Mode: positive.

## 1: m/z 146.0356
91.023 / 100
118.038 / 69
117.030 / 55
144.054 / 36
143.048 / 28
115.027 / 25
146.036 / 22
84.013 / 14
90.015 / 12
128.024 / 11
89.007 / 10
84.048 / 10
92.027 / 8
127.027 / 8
Precursor loses H2O to 128.024. No confident formula. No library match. tR 0.9 min.

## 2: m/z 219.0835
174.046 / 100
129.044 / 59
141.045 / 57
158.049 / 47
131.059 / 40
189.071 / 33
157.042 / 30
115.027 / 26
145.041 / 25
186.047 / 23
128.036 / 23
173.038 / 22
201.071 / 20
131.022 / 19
Precursor loses H2O to 201.071. No confident formula. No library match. tR 4.1 min.

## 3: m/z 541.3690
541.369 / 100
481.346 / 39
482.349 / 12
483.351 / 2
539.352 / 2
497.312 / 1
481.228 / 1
Best ion formula, uncertain: C32H54NaO3S+. tR 4.6 min.
Annotated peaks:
- m/z 541.369 precursor
- m/z 481.346 C30H50NaOS+

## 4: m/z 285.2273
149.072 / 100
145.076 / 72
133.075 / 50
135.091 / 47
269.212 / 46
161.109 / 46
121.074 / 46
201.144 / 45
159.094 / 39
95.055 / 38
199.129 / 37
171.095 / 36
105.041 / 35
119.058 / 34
No confident formula. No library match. tR 4.4 min.

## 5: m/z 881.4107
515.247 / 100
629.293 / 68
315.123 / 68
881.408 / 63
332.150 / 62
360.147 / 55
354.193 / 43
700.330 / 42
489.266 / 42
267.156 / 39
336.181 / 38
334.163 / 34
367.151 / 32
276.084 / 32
No confident formula. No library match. tR 3.7 min.

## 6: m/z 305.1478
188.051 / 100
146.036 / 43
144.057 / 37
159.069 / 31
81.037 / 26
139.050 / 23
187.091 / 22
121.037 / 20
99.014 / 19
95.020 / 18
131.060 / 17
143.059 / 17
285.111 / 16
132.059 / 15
Small ions: 139.050 C6H7N2O2+, 131.060 C8H7N2+. No confident formula. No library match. tR 2.5 min.

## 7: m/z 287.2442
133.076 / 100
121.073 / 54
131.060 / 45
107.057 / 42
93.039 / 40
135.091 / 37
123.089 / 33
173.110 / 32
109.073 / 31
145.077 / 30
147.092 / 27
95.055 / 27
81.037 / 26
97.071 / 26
No confident formula. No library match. tR 5.6 min.

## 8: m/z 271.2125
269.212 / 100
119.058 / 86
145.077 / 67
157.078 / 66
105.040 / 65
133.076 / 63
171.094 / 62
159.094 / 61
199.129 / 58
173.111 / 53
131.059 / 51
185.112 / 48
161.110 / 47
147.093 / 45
No confident formula. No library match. tR 3.9 min.

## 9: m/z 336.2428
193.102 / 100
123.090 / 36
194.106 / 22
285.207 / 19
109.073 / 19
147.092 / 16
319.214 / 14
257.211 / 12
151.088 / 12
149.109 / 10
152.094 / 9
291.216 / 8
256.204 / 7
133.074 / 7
Precursor loses NH3 to 319.214. No confident formula. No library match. tR 5.5 min.

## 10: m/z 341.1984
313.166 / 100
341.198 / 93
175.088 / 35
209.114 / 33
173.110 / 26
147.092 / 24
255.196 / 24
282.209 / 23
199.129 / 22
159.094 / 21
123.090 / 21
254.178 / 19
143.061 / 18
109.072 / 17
Precursor loses C2H4 to 313.166. Small ions: 147.092 C9H11N2+. No confident formula. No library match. tR 5.4 min.

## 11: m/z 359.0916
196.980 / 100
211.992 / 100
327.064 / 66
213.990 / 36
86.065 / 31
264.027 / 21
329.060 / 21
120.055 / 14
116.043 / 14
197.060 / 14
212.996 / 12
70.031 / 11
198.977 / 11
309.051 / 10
Precursor loses CH4O to 327.064. Small ions: 120.055 C6H6N3+. No confident formula. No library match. tR 3.1 min.

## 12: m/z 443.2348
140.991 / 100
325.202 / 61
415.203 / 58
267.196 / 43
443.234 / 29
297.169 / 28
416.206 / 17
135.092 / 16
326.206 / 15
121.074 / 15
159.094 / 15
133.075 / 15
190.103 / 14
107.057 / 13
Best ion formula, uncertain: C28H31N2O3+. A better scan would help confirm this. tR 5.1 min.

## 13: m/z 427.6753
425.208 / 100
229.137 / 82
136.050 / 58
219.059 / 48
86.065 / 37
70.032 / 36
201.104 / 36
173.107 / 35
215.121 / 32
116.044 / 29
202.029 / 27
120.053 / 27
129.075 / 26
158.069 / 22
Small ions: 173.107 C11H13N2+. No confident formula. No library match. tR 2.9 min.

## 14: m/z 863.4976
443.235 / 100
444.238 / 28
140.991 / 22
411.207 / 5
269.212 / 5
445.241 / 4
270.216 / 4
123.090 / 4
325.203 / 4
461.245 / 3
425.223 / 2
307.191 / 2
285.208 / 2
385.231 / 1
Best ion formula, uncertain: C48H72NaO12+. tR 4.7 min.
Annotated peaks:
- m/z 269.212 C16H29O3+

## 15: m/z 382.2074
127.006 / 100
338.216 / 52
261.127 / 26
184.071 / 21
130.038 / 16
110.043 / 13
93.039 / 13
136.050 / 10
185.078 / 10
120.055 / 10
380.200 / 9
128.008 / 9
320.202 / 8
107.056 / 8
Precursor loses CO2 to 338.216. Small ions: 120.055 C6H6N3+. No confident formula. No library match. tR 2.9 min.

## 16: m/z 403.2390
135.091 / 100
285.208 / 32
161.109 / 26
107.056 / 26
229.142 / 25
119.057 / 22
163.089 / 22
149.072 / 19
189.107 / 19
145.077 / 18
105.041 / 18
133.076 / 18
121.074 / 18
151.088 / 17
Small ions: 145.077 C9H9N2+, 135.091 C8H11N2+, 133.076 C8H9N2+. No confident formula. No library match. tR 4.9 min.

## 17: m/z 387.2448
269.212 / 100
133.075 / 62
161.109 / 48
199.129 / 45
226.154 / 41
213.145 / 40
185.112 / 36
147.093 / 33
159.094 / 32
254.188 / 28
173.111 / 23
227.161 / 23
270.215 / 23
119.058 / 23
Small ions: 133.075 C8H9N2+. No confident formula. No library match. tR 4.1 min.

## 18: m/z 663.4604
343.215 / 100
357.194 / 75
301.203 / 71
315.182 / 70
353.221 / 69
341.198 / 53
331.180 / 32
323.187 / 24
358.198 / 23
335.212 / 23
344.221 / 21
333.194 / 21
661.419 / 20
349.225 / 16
Formula candidates: C37H63N2O8+ (score 0.11, explains 93%). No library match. tR 5.0 min.

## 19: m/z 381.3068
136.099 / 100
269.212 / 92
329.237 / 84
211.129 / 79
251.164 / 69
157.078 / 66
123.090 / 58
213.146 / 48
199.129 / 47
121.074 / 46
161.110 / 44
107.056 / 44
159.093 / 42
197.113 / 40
No confident formula. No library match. tR 5.7 min.

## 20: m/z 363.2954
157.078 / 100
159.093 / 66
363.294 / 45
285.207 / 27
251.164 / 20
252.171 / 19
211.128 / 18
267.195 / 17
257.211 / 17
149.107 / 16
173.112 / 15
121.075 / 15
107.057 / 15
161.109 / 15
Small ions: 149.107 C9H13N2+, 121.075 C7H9N2+. No confident formula. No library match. tR 5.7 min.

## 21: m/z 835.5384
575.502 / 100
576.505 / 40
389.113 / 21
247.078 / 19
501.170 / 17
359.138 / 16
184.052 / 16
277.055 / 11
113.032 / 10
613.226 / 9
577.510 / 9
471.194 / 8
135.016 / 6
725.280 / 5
Best ion formula, uncertain: C43H80O13P+. A better scan would help confirm this. tR 5.5 min.
Annotated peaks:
- m/z 575.502 C37H67O4+
- m/z 389.113 C20H22O6P+
- m/z 277.055 C10H13O9+
- m/z 184.052 C12H8O2+•

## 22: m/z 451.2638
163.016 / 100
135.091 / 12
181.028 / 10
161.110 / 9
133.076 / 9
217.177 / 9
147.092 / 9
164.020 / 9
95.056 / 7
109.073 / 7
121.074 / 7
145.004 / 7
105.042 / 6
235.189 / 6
Small ions: 135.091 C8H11N2+, 133.076 C8H9N2+. No confident formula. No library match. tR 4.4 min.

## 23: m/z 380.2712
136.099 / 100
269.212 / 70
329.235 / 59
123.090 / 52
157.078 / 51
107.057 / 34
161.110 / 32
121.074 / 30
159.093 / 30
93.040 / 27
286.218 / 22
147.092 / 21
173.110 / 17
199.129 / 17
Small ions: 147.092 C9H11N2+. No confident formula. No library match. tR 5.7 min.

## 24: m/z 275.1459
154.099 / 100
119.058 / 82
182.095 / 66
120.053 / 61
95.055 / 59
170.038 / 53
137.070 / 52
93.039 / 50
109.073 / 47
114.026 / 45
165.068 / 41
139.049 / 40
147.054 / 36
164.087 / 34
No confident formula. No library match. tR 2.6 min.

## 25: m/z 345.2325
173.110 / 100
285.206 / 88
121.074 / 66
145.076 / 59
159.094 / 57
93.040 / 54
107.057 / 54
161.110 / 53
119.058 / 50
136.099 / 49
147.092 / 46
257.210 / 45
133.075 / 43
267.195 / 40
Small ions: 147.092 C9H11N2+, 145.076 C9H9N2+, 133.075 C8H9N2+. No confident formula. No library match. tR 5.7 min.

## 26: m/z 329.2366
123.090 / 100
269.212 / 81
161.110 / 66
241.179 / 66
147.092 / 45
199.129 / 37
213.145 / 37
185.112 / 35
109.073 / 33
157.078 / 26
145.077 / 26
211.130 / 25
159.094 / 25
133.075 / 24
No confident formula. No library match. tR 5.7 min.

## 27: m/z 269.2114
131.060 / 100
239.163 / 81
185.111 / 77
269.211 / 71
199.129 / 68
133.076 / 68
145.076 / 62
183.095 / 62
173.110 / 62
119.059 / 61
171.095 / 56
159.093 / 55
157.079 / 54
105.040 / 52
No confident formula. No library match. tR 4.7 min.

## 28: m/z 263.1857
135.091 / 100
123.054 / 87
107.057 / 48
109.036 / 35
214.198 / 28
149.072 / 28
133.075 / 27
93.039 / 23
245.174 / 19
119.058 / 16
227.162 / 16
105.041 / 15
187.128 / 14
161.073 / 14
Precursor loses H2O to 245.174. Small ions: 135.091 C8H11N2+, 133.075 C8H9N2+. No confident formula. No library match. tR 3.8 min.

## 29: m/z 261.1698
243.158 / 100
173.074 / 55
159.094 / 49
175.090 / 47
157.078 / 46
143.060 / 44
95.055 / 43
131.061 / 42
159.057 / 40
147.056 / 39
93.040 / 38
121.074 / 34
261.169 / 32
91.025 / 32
Precursor loses H2O to 243.158. Small ions: 143.060 C9H7N2+, 131.061 C8H7N2+. No confident formula. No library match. tR 3.7 min.

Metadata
Source: Atheniella aurantiidisca
Instrument: impact HD
Study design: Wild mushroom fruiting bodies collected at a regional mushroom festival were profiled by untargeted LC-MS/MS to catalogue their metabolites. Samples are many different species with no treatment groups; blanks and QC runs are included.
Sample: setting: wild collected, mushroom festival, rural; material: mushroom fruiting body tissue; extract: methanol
Title: Mount Pisgah Mushrooms 2019 Samples
Keywords: Mushrooms, Mount Pisgah
